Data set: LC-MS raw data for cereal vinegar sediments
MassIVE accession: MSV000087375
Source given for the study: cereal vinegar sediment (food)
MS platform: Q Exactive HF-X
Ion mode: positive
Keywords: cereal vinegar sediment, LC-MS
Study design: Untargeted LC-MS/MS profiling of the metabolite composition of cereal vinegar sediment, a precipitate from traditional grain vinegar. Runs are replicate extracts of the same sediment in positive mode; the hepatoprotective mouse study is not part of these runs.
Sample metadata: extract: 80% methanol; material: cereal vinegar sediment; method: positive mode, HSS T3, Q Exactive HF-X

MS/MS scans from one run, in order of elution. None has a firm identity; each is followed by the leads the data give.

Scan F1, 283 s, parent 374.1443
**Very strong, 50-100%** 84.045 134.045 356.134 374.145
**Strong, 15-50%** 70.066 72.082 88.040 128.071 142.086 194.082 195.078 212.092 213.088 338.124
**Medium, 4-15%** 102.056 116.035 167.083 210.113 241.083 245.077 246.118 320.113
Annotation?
Precursor loses H2O to 356.134, 2 H2O to 338.124, C6H10O5 to 212.092, C6H12O6 to 194.082. Small ions: 167.083 C8H11N2O2+, 128.071 C6H10NO2+, 116.035 C4H6NO3+, 102.056 C4H8NO2+, 88.040 C3H6NO2+, 84.045 C4H6NO+, 72.082 C4H10N+, 70.066 C4H8N+. Often a marker: 84.045 (glutamate or glutamine fragment), 70.066 (proline immonium); isomers are possible.

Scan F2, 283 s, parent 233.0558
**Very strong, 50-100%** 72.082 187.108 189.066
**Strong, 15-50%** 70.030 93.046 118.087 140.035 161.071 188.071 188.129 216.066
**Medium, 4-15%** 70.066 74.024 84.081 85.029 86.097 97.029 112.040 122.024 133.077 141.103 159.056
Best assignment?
Precursor loses CO2 to 189.066. Small ions: 140.035 C6H6NO3+, 133.077 C8H9N2+, 112.040 C5H6NO2+, 97.029 C5H5O2+, 93.046 C5H5N2+, 85.029 C4H5O2+, 74.024 C2H4NO2+, 70.066 C4H8N+, 70.030 C3H4NO+.

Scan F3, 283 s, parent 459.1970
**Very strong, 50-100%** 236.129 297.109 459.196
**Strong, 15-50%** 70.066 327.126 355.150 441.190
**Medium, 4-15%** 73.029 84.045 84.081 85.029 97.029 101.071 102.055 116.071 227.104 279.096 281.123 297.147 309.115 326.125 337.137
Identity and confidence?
Ranked ion formulas (unconfirmed): C20H31N2O10+ (87% of fragment height). The first would be C20H30N2O10 as [M+H]+. Assuming C20H31N2O10+: assigned ions: 441.190 C20H29N2O9+, 355.150 C16H23N2O7+, 326.125 C15H20NO7+, 309.115 C19H17O4+, 297.109 C13H17N2O6+, 236.129 C13H18NO3+, 227.104 C10H15N2O4+, 116.071 C5H10NO2+, 102.055 C4H8NO2+, 101.071 C4H9N2O+, 97.029 C5H5O2+, 85.029 C4H5O2+, 84.081 C5H10N+, 84.045 C4H6NO+, 73.029 C3H5O2+, 70.066 C4H8N+.

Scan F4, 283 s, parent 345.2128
**Very strong, 50-100%** 147.077 [C5H11N2O3+ (C10H18N2O2 lost)] 171.150 [C9H19N2O+ (C6H10N2O4 lost)]
**Strong, 15-50%** 72.082 [C4H10N+] 130.050 [C5H8NO3+] 148.076 [C9H10NO+ (C6H19N3O4 lost)] 149.080 164.108 [C10H14NO+ (C5H15N3O4 lost)] 183.113 [C9H15N2O2+ (C6H14N2O3 lost)] 194.082 195.085 246.145 [C10H20N3O4+ (C5H9NO lost)] 281.122 297.146 309.117 327.123 328.103 328.140
**Medium, 4-15%** 70.066 [C4H8N+] 84.045 [C4H6NO+] 184.061 [C8H10NO4+ (C7H19N3O lost)] 199.144 [C10H19N2O2+ (C5H10N2O3 lost)] 212.129 [C11H18NO3+ (C4H11N3O2 lost)]
What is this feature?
Best ion formula, uncertain: C15H29N4O5+. This ion alone may not settle the call. Estimated probability 0.66.

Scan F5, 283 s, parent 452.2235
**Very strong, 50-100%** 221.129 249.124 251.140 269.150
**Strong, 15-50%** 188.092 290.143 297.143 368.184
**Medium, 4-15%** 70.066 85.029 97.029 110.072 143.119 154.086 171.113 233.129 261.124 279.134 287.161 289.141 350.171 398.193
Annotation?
Precursor loses 3 H2O to 398.193. Small ions: 143.119 C7H15N2O+, 110.072 C5H8N3+, 97.029 C5H5O2+, 85.029 C4H5O2+, 70.066 C4H8N+.

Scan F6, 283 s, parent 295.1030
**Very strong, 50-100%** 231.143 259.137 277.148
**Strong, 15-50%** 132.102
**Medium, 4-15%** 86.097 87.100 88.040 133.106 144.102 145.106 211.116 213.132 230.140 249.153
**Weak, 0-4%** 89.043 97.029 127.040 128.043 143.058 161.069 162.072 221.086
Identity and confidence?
Small ions: 144.102 C7H14NO2+, 132.102 C6H14NO2+, 88.040 C3H6NO2+, 86.097 C5H12N+.

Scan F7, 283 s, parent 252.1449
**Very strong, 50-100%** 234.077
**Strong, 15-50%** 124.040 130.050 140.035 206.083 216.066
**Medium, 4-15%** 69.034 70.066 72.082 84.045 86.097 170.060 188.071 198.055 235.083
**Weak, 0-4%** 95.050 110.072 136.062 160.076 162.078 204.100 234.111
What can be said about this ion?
Best ion formula, uncertain: C10H22NO6+. This ion alone may not settle the call.

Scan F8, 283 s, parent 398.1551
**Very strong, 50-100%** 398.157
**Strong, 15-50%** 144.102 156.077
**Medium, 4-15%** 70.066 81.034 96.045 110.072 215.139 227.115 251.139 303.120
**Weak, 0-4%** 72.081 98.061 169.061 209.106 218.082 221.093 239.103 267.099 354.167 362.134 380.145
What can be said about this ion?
Ranked ion formulas (unconfirmed): C17H24N3O8+ (82% of fragment height). The first would be C17H23N3O8 as [M+H]+. Assuming C17H24N3O8+: fragments: 354.167 C16H24N3O6+, 303.120 C12H19N2O7+, 267.099 C12H15N2O5+, 251.139 C13H19N2O3+, 221.093 C11H13N2O3+, 218.082 C12H12NO3+, 215.139 C10H19N2O3+, 156.077 C6H10N3O2+, 144.102 C7H14NO2+, 110.072 C5H8N3+, 98.061 C5H8NO+, 96.045 C5H6NO+, 81.034 C5H5O+, 70.066 C4H8N+.

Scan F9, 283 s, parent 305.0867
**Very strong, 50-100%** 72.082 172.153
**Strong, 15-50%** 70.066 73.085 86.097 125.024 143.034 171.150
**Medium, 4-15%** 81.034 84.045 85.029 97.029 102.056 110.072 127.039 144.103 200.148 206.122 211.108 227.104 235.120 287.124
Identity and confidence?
Precursor loses C6H10O5 to 143.034, C6H12O6 to 125.024. Small ions: 143.034 C6H7O4+, 127.039 C6H7O3+, 125.024 C6H5O3+, 110.072 C5H8N3+, 102.056 C4H8NO2+, 97.029 C5H5O2+, 86.097 C5H12N+, 85.029 C4H5O2+, 84.045 C4H6NO+, 81.034 C5H5O+, 72.082 C4H10N+, 70.066 C4H8N+. Often a marker: 86.097 (leucine or isoleucine immonium), 70.066 (proline immonium); isomers are possible.

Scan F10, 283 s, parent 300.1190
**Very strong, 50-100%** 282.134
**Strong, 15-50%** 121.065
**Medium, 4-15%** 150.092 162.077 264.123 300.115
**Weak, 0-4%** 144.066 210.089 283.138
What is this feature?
Small ions: 121.065 C8H9O+.

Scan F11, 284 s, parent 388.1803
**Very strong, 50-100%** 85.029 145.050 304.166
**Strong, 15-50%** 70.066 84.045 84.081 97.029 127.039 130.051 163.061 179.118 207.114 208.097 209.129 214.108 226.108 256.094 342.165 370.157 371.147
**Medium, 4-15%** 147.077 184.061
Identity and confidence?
Small ions: 147.077 C5H11N2O3+, 130.051 C5H8NO3+, 127.039 C6H7O3+, 97.029 C5H5O2+, 85.029 C4H5O2+, 84.081 C5H10N+, 84.045 C4H6NO+, 70.066 C4H8N+. Often a marker: 84.081 (lysine or pipecolate immonium), 84.045 (glutamate or glutamine fragment), 70.066 (proline immonium); isomers are possible.

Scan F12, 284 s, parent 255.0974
**Very strong, 50-100%** 70.066 [C4H8N+ (C7H7NO5 lost)] 97.029 [C5H5O2+ (C6H10N2O3 lost)] 177.103 [C10H13N2O+ (CH2O4 lost)] 195.113 209.101 237.124 255.101 [precursor]
**Strong, 15-50%** 72.082 [C4H10N+ (C7H5NO5 lost)] 84.082 [C5H10N+ (C6H5NO5 lost)] 85.029 [C4H5O2+ (C7H10N2O3 lost)] 98.061 [C5H8NO+ (C6H7NO4 lost)] 110.072 112.040 [C5H6NO2+ (C6H9NO3 lost)] 126.055 [C6H8NO2+ (C5H7NO3 lost)] 130.050 [C5H8NO3+ (C6H7NO2 lost)] 135.092 [C8H11N2+ (C3H4O5 lost)] 156.077 165.103 [C9H13N2O+ (C2H2O4 lost)] 166.061 237.089 238.071 [C11H12NO5+ (NH3 lost)]
**Medium, 4-15%** 142.050 [C6H8NO3+ (C5H7NO2 lost)]
Which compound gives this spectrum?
Best ion formula, uncertain: C11H15N2O5+. Estimated probability 0.72.

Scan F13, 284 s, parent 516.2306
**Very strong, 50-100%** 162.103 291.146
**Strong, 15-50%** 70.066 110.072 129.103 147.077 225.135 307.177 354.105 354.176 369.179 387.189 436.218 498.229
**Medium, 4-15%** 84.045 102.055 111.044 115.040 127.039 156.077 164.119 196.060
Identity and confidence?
Precursor loses C5H7NO3 to 387.189. Small ions: 164.119 C9H14N3+, 162.103 C9H12N3+, 156.077 C6H10N3O2+, 147.077 C5H11N2O3+, 129.103 C6H13N2O+, 127.039 C6H7O3+, 115.040 C5H7O3+, 111.044 C6H7O2+, 110.072 C5H8N3+, 102.055 C4H8NO2+, 84.045 C4H6NO+, 70.066 C4H8N+. Often a marker: 110.072 (histidine immonium), 70.066 (proline immonium); isomers are possible.

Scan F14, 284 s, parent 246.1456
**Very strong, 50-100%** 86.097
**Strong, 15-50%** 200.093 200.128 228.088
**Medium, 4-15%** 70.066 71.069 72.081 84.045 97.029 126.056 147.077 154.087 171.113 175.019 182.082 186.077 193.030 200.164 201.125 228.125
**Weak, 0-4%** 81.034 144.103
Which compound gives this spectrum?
Small ions: 171.113 C8H15N2O2+, 126.056 C6H8NO2+, 97.029 C5H5O2+, 86.097 C5H12N+, 72.081 C4H10N+, 70.066 C4H8N+. Often a marker: 86.097 (leucine or isoleucine immonium); isomers are possible.

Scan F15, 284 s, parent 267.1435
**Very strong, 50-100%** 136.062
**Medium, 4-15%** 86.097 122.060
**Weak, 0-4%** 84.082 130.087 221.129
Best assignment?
Best ion formula, uncertain: C11H23O7+. This spectrum alone may not be enough to confirm it. Much of the strong signal is not assigned to this ion.

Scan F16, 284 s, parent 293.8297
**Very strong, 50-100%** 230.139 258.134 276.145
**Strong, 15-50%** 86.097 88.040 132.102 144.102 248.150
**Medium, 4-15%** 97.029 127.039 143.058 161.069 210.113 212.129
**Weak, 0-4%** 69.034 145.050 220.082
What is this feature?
Small ions: 88.040 C3H6NO2+, 86.097 C5H12N+. Often a marker: 86.097 (leucine or isoleucine immonium); isomers are possible.

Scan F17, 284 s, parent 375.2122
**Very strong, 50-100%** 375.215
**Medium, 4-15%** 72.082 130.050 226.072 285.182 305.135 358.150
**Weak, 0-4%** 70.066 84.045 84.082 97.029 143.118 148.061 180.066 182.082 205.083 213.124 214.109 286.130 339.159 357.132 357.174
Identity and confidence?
Small ions: 143.118 C7H15N2O+, 130.050 C5H8NO3+, 97.029 C5H5O2+, 84.082 C5H10N+, 84.045 C4H6NO+, 72.082 C4H10N+, 70.066 C4H8N+. Often a marker: 84.045 (glutamate or glutamine fragment), 70.066 (proline immonium); isomers are possible.

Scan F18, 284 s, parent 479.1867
**Very strong, 50-100%** 138.056 [C7H8NO2+]
**Strong, 15-50%** 126.055 [C6H8NO2+] 168.066 [C8H10NO3+] 186.077 [C8H12NO4+] 204.087 [C8H14NO5+]
**Medium, 4-15%** 70.066 [C4H8N+] 84.045 [C4H6NO+] 85.029 [C4H5O2+] 110.072 144.066 [C6H10NO3+]
**Weak, 0-4%** 57.034 72.081 73.029 81.034 84.081 96.045 97.029 98.060 195.149 347.090 395.230 450.711
What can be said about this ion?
Likely (NAG)(NAM)-None, CC(=O)NC1C(OC2C(CO)OC(O)C(NC(C)=O)C2OC(C)C(=O)O)OC(CO)C(O)C1O or a close isomer (C19H32N2O13, [M+H-H2O]+). Likely class: Organooxygen compounds. Estimated probability 0.81.
Possible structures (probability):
  (NAG)(NAM)-None, CC(=O)NC1C(OC2C(CO)OC(O)C(NC(C)=O)C2OC(C)C(=O)O)OC(CO)C(O)C1O as [M+H-H2O]+ 24%
  (NAG)(anNAM)-None, CC(=O)NC1C(OC2C3COC(O3)C(NC(C)=O)C2OC(C)C(=O)O)OC(CO)C(O)C1O as [M+H]+ 7%
  beta-MurNAc-(1->4)-GlcpNAc, CC(=O)NC1C(O)OC(CO)C(OC2OC(CO)C(O)C(OC(C)C(=O)O)C2NC(C)=O)C1O as [M+H-H2O]+ 7%
  CC(=O)NC1C(OC(=O)C(C)OC2C(O)C(CO)OC(O)C2NC(C)=O)OC(CO)C(O)C1O as [M+H-H2O]+ 3%
  other 59%

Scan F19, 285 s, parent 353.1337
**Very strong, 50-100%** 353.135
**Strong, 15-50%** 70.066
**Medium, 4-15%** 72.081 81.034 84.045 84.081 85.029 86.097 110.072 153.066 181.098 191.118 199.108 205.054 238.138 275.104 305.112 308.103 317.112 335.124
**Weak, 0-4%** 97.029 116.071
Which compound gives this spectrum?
Precursor loses H2O to 335.124. Small ions: 153.066 C7H9N2O2+, 116.071 C5H10NO2+, 110.072 C5H8N3+, 97.029 C5H5O2+, 86.097 C5H12N+, 85.029 C4H5O2+, 84.081 C5H10N+, 84.045 C4H6NO+, 81.034 C5H5O+, 72.081 C4H10N+, 70.066 C4H8N+. Often a marker: 110.072 (histidine immonium), 86.097 (leucine or isoleucine immonium), 84.081 (lysine or pipecolate immonium); isomers are possible.

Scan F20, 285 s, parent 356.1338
**Very strong, 50-100%** 356.135 [precursor]
**Strong, 15-50%** 70.066 [C4H8N+] 182.082 [C9H12NO3+ (C7H10O5 lost)] 338.125 [C16H20NO7+ (H2O lost)]
**Medium, 4-15%** 72.081 [C4H10N+] 81.034 [C5H5O+] 84.045 [C4H6NO+] 84.081 [C5H10N+] 97.029 [C5H5O2+] 110.072 156.077 195.077 210.112 224.102 232.080 245.076 250.092 251.096 269.109 320.114 [C16H18NO6+ (2 H2O lost)] 339.120 339.162
Best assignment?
Best ion formula, uncertain: C16H22NO8+. This ion alone may not settle the call. Estimated probability 0.70.

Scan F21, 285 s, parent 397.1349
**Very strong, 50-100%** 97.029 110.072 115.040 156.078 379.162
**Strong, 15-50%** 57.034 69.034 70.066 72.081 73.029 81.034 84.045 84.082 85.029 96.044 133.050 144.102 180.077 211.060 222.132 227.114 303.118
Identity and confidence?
Precursor loses C12H20O10 to 73.029. Small ions: 156.078 C6H10N3O2+, 144.102 C7H14NO2+, 115.040 C5H7O3+, 110.072 C5H8N3+, 97.029 C5H5O2+, 96.044 C5H6NO+, 85.029 C4H5O2+, 84.082 C5H10N+, 84.045 C4H6NO+, 81.034 C5H5O+, 73.029 C3H5O2+, 72.081 C4H10N+, 69.034 C4H5O+, 57.034 C3H5O+. Often a marker: 110.072 (histidine immonium), 84.082 (lysine or pipecolate immonium), 84.045 (glutamate or glutamine fragment); isomers are possible.

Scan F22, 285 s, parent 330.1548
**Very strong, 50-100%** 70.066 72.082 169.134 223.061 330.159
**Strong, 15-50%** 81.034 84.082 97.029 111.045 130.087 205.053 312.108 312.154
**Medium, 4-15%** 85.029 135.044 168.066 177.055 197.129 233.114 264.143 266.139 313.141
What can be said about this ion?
Small ions: 169.134 C9H17N2O+, 168.066 C8H10NO3+, 130.087 C6H12NO2+, 111.045 C6H7O2+, 97.029 C5H5O2+, 85.029 C4H5O2+, 84.082 C5H10N+, 81.034 C5H5O+, 72.082 C4H10N+, 70.066 C4H8N+. Often a marker: 84.082 (lysine or pipecolate immonium), 70.066 (proline immonium); isomers are possible. Ranked ion formulas (unconfirmed): C15H24NO7+ (54% of fragment height).
